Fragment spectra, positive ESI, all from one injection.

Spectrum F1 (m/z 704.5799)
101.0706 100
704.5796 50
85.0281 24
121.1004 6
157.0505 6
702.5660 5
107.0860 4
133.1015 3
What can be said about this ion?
Low-mass fragments fit 121.1004 C9H13+, 101.0706 C4H9N2O+, 85.0281 C4H5O2+. Retention time: 21.6 min.

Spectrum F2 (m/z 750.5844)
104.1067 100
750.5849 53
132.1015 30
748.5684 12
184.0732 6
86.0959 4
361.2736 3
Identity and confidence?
C44H80NO8+; most likely C44H79NO8 as [M+H]+. No structure assigned. Retention time: 21.9 min.
Peaks: 86.0959 C5H12N+; 104.1067 C5H14NO+; 132.1015 C6H14NO2+; 750.5849 C44H80NO8+ precursor

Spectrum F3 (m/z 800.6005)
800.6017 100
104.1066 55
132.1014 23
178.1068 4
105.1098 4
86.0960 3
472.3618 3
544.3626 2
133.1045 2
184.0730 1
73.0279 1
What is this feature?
Ion formula probably C48H82NO8+. Retention time: 22.0 min.
Peaks: 86.0960 C5H12N+; 104.1066 C5H14NO+; 132.1014 C6H14NO2+; 178.1068 C7H16NO4+; 472.3618 C26H50NO6+; 800.6017 C48H82NO8+ precursor

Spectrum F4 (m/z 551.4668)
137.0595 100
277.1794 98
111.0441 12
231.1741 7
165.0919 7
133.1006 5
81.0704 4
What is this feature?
Formula candidates: C34H63O5+ 0.86. Under C34H63O5+: fragments: 277.1794 C17H25O3+, 231.1741 C16H23O+, 137.0595 C8H9O2+, 133.1006 C10H13+, 111.0441 C6H7O2+. Retention time: 22.1 min.

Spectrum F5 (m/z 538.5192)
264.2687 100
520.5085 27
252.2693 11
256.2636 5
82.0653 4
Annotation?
A weak lead: Cer 34:1;O2, C34H67NO3, [M+H]+. Retention time: 22.4 min.
Peaks: 256.2636 C16H34NO+; 264.2687 C18H34N+; 520.5085 C34H66NO2+

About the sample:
Organism or sample type: Orbicella faveolata
MS platform: impact II
Preparation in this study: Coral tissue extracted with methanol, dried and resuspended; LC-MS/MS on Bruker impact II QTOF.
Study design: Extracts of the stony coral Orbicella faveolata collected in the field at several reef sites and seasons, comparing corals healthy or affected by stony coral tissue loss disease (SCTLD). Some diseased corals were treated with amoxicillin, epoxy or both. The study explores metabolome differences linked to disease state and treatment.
Material: coral tissue extract
Time: Fall
Treatment: amoxicillin
Setting: Looe
Health: healthy (SCTLD absent)
Dataset: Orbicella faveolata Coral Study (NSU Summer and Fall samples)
